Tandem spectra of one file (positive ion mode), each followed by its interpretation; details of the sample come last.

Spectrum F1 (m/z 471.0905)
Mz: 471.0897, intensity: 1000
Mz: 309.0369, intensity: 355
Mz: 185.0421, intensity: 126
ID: C21H20NaO11+; most likely C21H20O11 as [M+Na]+. No structure assigned. RT 4.0 min.
Chance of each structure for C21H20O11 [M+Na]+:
- 35% Maritimetin-6-O-glucoside, O=C1C(=Cc2ccc(O)c(O)c2)Oc2c1ccc(OC1OC(CO)C(O)C(O)C1O)c2O
- 8% O=C1C(=Cc2ccc(O)c(O)c2)Oc2cc(O)cc(OC3OC(CO)C(O)C(O)C3O)c21
- 4% kaempferol 3-O-glucofuranoside, O=c1c(OC2OC(C(O)CO)C(O)C2O)c(-c2ccc(O)cc2)oc2cc(O)cc(O)c12
- 53% other
Fragment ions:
- m/z 471.0897 precursor
- m/z 309.0369 C15H10NaO6+
- m/z 185.0421 C6H10NaO5+

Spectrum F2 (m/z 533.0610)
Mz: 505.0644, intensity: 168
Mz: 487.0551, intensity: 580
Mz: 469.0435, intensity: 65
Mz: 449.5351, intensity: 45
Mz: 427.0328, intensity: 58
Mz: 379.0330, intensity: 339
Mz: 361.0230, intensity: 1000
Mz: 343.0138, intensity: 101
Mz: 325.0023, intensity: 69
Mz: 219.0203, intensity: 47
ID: Ranked ion formulas (unconfirmed): C14H22NaO20+ (82% of fragment height); C20H21O15S+ (82% of fragment height). Precursor loses CH2O2 to 487.0551. RT 4.0 min.

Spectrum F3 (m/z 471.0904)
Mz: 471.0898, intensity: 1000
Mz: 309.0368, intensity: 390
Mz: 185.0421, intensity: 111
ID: C21H20NaO11+; most likely C21H20O11 as [M+Na]+. No structure assigned. RT 4.0 min.
Chance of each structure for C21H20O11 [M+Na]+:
- 38% Maritimetin-6-O-glucoside, O=C1C(=Cc2ccc(O)c(O)c2)Oc2c1ccc(OC1OC(CO)C(O)C(O)C1O)c2O
- 10% O=C1C(=Cc2ccc(O)c(O)c2)Oc2cc(O)cc(OC3OC(CO)C(O)C(O)C3O)c21
- 3% kaempferol 3-O-glucofuranoside, O=c1c(OC2OC(C(O)CO)C(O)C2O)c(-c2ccc(O)cc2)oc2cc(O)cc(O)c12
- 49% other
Fragment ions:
- m/z 471.0898 precursor
- m/z 309.0368 C15H10NaO6+
- m/z 185.0421 C6H10NaO5+

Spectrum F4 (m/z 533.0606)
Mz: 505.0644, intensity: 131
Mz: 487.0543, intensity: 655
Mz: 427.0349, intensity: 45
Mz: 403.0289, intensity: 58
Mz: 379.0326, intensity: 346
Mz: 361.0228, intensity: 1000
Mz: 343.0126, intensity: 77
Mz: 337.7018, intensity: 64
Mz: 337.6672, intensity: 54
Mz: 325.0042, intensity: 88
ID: Ranked ion formulas (unconfirmed): C14H22NaO20+ (76% of fragment height); C20H21O15S+ (77% of fragment height). Top candidate: [M+Na]+ of C14H22O20. Assuming C14H22NaO20+: assigned ions: 505.0644 C13H22NaO19+, 487.0543 C13H20NaO18+, 379.0326 C7H16NaO16+, 361.0228 C7H14NaO15+, 343.0126 C7H12NaO14+, 325.0042 C9H9O13+. Precursor loses CH2O2 to 487.0543. RT 4.0 min.

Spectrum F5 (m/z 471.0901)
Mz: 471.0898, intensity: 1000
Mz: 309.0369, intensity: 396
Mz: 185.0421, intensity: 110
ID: C21H20NaO11+; most likely C21H20O11 as [M+Na]+. No structure assigned. RT 4.0 min.
Chance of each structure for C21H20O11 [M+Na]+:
- 13% Maritimetin-6-O-glucoside, O=C1C(=Cc2ccc(O)c(O)c2)Oc2c1ccc(OC1OC(CO)C(O)C(O)C1O)c2O
- 87% other
Fragment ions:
- m/z 471.0898 precursor
- m/z 309.0369 C15H10NaO6+
- m/z 185.0421 C6H10NaO5+

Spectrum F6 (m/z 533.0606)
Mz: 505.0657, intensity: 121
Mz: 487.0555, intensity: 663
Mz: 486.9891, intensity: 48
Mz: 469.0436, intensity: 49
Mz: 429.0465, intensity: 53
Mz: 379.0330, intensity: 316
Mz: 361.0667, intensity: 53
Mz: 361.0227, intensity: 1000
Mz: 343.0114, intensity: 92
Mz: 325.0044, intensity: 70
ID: Precursor loses CO to 505.0657, CH2O2 to 487.0555. RT 4.0 min.

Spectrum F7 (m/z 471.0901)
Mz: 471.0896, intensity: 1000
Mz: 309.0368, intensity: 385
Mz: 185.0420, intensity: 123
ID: C21H20NaO11+; most likely C21H20O11 as [M+Na]+. No structure assigned. RT 4.0 min.
Chance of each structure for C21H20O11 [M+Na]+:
- 38% Maritimetin-6-O-glucoside, O=C1C(=Cc2ccc(O)c(O)c2)Oc2c1ccc(OC1OC(CO)C(O)C(O)C1O)c2O
- 5% kaempferol 3-O-glucofuranoside, O=c1c(OC2OC(C(O)CO)C(O)C2O)c(-c2ccc(O)cc2)oc2cc(O)cc(O)c12
- 57% other
Fragment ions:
- m/z 471.0896 precursor
- m/z 309.0368 C15H10NaO6+
- m/z 185.0420 C6H10NaO5+

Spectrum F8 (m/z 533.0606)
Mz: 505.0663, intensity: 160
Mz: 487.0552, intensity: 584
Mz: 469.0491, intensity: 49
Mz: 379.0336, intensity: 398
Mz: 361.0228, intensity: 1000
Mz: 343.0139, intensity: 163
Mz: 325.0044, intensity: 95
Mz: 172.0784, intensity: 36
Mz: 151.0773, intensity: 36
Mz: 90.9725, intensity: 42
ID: Precursor loses CO to 505.0663, CH2O2 to 487.0552. RT 4.0 min.

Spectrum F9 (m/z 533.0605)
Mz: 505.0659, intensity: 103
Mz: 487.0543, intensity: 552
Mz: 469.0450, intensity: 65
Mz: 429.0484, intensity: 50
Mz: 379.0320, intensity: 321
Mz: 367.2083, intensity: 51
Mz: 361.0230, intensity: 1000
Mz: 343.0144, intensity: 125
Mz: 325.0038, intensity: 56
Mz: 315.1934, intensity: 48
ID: Precursor loses CO to 505.0659, CH2O2 to 487.0543. RT 4.0 min.

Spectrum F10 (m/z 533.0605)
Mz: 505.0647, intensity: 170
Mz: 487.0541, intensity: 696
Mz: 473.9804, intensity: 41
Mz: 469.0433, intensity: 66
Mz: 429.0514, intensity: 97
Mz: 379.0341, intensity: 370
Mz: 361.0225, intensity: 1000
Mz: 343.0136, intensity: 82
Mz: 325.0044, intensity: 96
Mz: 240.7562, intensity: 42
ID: Ranked ion formulas (unconfirmed): C14H22NaO20+ (75% of fragment height). Top candidate: [M+Na]+ of C14H22O20. Assuming C14H22NaO20+: peaks explained: 505.0647 C13H22NaO19+, 487.0541 C13H20NaO18+, 469.0433 C13H18NaO17+, 429.0514 C13H17O16+, 379.0341 C7H16NaO16+, 361.0225 C7H14NaO15+, 343.0136 C9H11O14+, 325.0044 C9H9O13+. Precursor loses CO to 505.0647, CH2O2 to 487.0541. RT 4.1 min.

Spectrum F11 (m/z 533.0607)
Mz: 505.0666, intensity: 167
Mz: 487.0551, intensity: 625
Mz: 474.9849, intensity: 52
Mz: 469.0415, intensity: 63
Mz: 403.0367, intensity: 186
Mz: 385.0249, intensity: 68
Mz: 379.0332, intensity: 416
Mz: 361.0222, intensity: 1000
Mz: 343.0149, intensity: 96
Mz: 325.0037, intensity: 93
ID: Precursor loses CO to 505.0666, CH2O2 to 487.0551. RT 4.1 min.

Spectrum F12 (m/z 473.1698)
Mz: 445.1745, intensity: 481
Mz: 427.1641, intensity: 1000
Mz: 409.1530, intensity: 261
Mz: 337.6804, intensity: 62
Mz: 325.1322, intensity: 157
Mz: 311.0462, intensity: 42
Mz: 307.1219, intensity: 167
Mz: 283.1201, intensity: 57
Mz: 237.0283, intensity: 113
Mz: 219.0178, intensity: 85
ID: Precursor loses CO to 445.1745, CH2O2 to 427.1641, CH2O2 + H2O to 409.1530. RT 4.2 min.

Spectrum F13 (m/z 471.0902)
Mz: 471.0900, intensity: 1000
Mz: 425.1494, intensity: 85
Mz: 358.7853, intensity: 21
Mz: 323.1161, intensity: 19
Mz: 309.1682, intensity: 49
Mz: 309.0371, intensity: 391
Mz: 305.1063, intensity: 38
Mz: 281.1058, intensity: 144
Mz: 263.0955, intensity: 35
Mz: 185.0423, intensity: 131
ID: Best ion formula, uncertain: C21H20NaO11+. A better scan would help confirm this. RT 4.2 min.
Chance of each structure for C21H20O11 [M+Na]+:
- 23% Maritimetin-6-O-glucoside, O=C1C(=Cc2ccc(O)c(O)c2)Oc2c1ccc(OC1OC(CO)C(O)C(O)C1O)c2O
- 5% O=C1C(=Cc2ccc(O)c(O)c2)Oc2cc(O)cc(OC3OC(CO)C(O)C(O)C3O)c21
- 72% other
Fragment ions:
- m/z 471.0900 precursor
- m/z 309.0371 C15H10NaO6+
- m/z 185.0423 C6H10NaO5+

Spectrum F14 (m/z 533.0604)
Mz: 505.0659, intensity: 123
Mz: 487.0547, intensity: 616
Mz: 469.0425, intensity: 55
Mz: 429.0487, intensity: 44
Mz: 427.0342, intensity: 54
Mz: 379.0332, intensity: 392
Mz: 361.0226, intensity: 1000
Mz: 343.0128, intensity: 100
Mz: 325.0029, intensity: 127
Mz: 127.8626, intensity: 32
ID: Precursor loses CO to 505.0659, CH2O2 to 487.0547. RT 4.3 min.

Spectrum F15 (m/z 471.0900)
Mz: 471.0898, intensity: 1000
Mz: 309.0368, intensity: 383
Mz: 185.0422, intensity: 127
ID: C21H20NaO11+; most likely C21H20O11 as [M+Na]+. No structure assigned. RT 4.3 min.
Chance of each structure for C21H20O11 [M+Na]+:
- 13% Maritimetin-6-O-glucoside, O=C1C(=Cc2ccc(O)c(O)c2)Oc2c1ccc(OC1OC(CO)C(O)C(O)C1O)c2O
- 87% other
Fragment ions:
- m/z 471.0898 precursor
- m/z 309.0368 C15H10NaO6+
- m/z 185.0422 C6H10NaO5+

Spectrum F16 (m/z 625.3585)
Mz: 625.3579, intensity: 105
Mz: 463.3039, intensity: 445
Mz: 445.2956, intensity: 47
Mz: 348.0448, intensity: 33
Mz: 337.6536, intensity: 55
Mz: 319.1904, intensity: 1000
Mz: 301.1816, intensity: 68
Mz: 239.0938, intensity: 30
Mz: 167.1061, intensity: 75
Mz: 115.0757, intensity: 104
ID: C33H53O11+; most likely C33H52O11 as [M+H]+. No structure assigned. RT 4.3 min.
Fragment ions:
- m/z 625.3579 precursor
- m/z 445.2956 C27H41O5+
- m/z 319.1904 C19H27O4+
- m/z 167.1061 C10H15O2+
- m/z 115.0757 C6H11O2+

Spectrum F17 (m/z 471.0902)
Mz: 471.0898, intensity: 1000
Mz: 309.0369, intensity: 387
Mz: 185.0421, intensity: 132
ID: C21H20NaO11+; most likely C21H20O11 as [M+Na]+. No structure assigned. RT 4.4 min.
Chance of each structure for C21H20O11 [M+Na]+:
- 13% Maritimetin-6-O-glucoside, O=C1C(=Cc2ccc(O)c(O)c2)Oc2c1ccc(OC1OC(CO)C(O)C(O)C1O)c2O
- 87% other
Fragment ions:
- m/z 471.0898 precursor
- m/z 309.0369 C15H10NaO6+
- m/z 185.0421 C6H10NaO5+

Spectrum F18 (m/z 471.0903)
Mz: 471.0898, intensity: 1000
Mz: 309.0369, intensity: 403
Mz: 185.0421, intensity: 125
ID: C21H20NaO11+; most likely C21H20O11 as [M+Na]+. No structure assigned. RT 4.4 min.
Chance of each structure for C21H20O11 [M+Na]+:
- 13% Maritimetin-6-O-glucoside, O=C1C(=Cc2ccc(O)c(O)c2)Oc2c1ccc(OC1OC(CO)C(O)C(O)C1O)c2O
- 87% other
Fragment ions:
- m/z 471.0898 precursor
- m/z 309.0369 C15H10NaO6+
- m/z 185.0421 C6H10NaO5+

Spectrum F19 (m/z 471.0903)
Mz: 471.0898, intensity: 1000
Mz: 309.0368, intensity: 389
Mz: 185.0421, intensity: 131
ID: C21H20NaO11+; most likely C21H20O11 as [M+Na]+. No structure assigned. RT 4.4 min.
Chance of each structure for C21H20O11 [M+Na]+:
- 13% Maritimetin-6-O-glucoside, O=C1C(=Cc2ccc(O)c(O)c2)Oc2c1ccc(OC1OC(CO)C(O)C(O)C1O)c2O
- 87% other
Fragment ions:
- m/z 471.0898 precursor
- m/z 309.0368 C15H10NaO6+
- m/z 185.0421 C6H10NaO5+

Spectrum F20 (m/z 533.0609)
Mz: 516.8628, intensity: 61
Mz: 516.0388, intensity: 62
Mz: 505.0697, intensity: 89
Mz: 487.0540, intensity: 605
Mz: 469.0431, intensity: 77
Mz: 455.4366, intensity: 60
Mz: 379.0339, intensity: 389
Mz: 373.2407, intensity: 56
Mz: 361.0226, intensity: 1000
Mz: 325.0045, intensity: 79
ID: Ranked ion formulas (unconfirmed): C14H22NaO20+ (53% of fragment height). RT 4.4 min.

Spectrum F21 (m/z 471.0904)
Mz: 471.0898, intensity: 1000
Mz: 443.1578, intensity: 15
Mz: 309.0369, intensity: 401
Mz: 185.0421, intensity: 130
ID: C21H20NaO11+; most likely C21H20O11 as [M+Na]+. No structure assigned. RT 4.4 min.
Chance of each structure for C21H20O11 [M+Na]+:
- 13% Maritimetin-6-O-glucoside, O=C1C(=Cc2ccc(O)c(O)c2)Oc2c1ccc(OC1OC(CO)C(O)C(O)C1O)c2O
- 87% other
Fragment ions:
- m/z 471.0898 precursor
- m/z 309.0369 C15H10NaO6+
- m/z 185.0421 C6H10NaO5+

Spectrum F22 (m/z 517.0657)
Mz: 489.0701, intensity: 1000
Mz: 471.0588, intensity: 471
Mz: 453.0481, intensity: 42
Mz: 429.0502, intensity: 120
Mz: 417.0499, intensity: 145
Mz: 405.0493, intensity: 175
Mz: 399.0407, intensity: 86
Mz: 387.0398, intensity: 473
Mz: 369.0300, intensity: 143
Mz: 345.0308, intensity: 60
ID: Ranked ion formulas (unconfirmed): C14H22NaO19+ (90% of fragment height). Top candidate: [M+Na]+ of C14H22O19. Assuming C14H22NaO19+: fragment formulas: 489.0701 C13H22NaO18+, 471.0588 C13H20NaO17+, 453.0481 C13H18NaO16+, 417.0499 C10H18NaO16+, 405.0493 C9H18NaO16+, 399.0407 C12H15O15+, 369.0300 C11H13O14+, 345.0308 C9H13O14+. Precursor loses CO to 489.0701. RT 4.4 min.

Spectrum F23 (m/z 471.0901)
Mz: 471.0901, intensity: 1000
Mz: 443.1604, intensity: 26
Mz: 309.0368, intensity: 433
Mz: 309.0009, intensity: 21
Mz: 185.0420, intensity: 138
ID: C21H20NaO11+; most likely C21H20O11 as [M+Na]+. No structure assigned. RT 4.4 min.
Chance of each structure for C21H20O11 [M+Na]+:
- 13% Maritimetin-6-O-glucoside, O=C1C(=Cc2ccc(O)c(O)c2)Oc2c1ccc(OC1OC(CO)C(O)C(O)C1O)c2O
- 87% other
Fragment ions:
- m/z 471.0901 precursor
- m/z 309.0368 C15H10NaO6+
- m/z 185.0420 C6H10NaO5+

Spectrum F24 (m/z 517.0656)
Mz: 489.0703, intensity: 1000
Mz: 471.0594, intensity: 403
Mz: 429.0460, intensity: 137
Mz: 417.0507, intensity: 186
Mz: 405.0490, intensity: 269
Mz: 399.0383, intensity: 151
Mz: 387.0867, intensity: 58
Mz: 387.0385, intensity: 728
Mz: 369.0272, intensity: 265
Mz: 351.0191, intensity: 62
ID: Ranked ion formulas (unconfirmed): C24H22ClN2O5S2+ (87% of fragment height). Precursor loses CO to 489.0703, CH2O2 to 471.0594. RT 4.4 min.

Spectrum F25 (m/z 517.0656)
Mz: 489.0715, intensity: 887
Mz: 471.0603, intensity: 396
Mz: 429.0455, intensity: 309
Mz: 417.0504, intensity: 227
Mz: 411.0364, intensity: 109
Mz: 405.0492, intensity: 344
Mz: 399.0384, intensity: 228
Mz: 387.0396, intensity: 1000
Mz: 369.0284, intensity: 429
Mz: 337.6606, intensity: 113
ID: Ranked ion formulas (unconfirmed): C20H21O14S+ (82% of fragment height). Precursor loses CO to 489.0715, CH2O2 to 471.0603. RT 4.5 min.

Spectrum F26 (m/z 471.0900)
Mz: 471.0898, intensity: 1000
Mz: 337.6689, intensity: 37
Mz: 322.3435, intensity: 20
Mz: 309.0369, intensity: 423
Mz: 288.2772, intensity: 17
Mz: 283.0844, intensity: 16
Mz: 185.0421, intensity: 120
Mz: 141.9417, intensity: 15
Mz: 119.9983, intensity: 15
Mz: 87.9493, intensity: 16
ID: Composition C21H20NaO11+; not identified further. A better scan would help confirm this. RT 4.5 min.
Chance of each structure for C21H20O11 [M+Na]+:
- 34% Maritimetin-6-O-glucoside, O=C1C(=Cc2ccc(O)c(O)c2)Oc2c1ccc(OC1OC(CO)C(O)C(O)C1O)c2O
- 7% O=C1C(=Cc2ccc(O)c(O)c2)Oc2cc(O)cc(OC3OC(CO)C(O)C(O)C3O)c21
- 3% kaempferol 3-O-glucofuranoside, O=c1c(OC2OC(C(O)CO)C(O)C2O)c(-c2ccc(O)cc2)oc2cc(O)cc(O)c12
- 56% other
Fragment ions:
- m/z 471.0898 precursor
- m/z 309.0369 C15H10NaO6+
- m/z 185.0421 C6H10NaO5+

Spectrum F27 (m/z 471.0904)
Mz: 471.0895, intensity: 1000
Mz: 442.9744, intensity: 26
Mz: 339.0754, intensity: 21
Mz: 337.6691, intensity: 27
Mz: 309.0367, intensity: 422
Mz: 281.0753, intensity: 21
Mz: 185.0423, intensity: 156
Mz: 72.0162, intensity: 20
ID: C21H20NaO11+; most likely C21H20O11 as [M+Na]+. No structure assigned. RT 4.5 min.
Chance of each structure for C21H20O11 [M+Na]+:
- 12% Maritimetin-6-O-glucoside, O=C1C(=Cc2ccc(O)c(O)c2)Oc2c1ccc(OC1OC(CO)C(O)C(O)C1O)c2O
- 88% other
Fragment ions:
- m/z 471.0895 precursor
- m/z 309.0367 C15H10NaO6+
- m/z 185.0423 C6H10NaO5+

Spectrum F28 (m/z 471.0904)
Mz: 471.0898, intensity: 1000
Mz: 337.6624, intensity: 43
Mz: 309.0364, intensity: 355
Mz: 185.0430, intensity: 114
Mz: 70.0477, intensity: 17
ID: C21H20NaO11+; most likely C21H20O11 as [M+Na]+. No structure assigned. RT 4.5 min.
Chance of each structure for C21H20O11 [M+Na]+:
- 13% Maritimetin-6-O-glucoside, O=C1C(=Cc2ccc(O)c(O)c2)Oc2c1ccc(OC1OC(CO)C(O)C(O)C1O)c2O
- 87% other
Fragment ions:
- m/z 471.0898 precursor
- m/z 309.0364 C15H10NaO6+
- m/z 185.0430 C6H10NaO5+

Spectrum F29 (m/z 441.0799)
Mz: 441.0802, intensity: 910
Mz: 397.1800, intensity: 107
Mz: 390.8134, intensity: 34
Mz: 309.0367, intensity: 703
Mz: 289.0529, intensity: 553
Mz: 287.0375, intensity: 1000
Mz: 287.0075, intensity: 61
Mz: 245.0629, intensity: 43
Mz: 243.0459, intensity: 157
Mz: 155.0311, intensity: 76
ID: Likely Juglanin, O=c1c(OC2OC(CO)C(O)C2O)c(-c2ccc(O)cc2)oc2cc(O)cc(O)c12 or a close isomer (C20H18O10, [M+Na]+). RT 4.6 min.
Chance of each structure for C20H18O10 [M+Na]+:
- 18% Juglanin, O=c1c(OC2OC(CO)C(O)C2O)c(-c2ccc(O)cc2)oc2cc(O)cc(O)c12
- 82% other
Fragment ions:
- m/z 441.0802 precursor
- m/z 309.0367 C15H10NaO6+
- m/z 287.0375 C9H12NaO9+
- m/z 155.0311 C5H8NaO4+

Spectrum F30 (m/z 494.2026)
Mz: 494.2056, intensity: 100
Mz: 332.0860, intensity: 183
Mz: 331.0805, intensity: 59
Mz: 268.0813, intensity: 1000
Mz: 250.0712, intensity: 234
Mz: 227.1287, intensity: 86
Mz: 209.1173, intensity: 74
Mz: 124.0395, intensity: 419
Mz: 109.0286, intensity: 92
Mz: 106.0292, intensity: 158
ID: C24H32NO10+; most likely C24H31NO10 as [M+H]+. No structure assigned. RT 4.6 min.
Chance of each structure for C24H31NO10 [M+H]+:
- 19% O=C(O)CC1CCC(=O)C1CC=CCCOC1OC(COC(=O)c2cccnc2)C(O)C(O)C1O (in silico)
- 81% other
Fragment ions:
- m/z 494.2056 precursor
- m/z 268.0813 C12H14NO6+
- m/z 250.0712 C12H12NO5+
- m/z 227.1287 C12H19O4+
- m/z 209.1173 C12H17O3+
- m/z 124.0395 C6H6NO2+
- m/z 109.0286 C6H5O2+
- m/z 106.0292 C6H4NO+

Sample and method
Organism listed for the study: Viridiplantae
MS platform: Orbitrap Fusion
Run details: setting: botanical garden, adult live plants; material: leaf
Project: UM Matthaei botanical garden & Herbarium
Keywords: Plant peptides
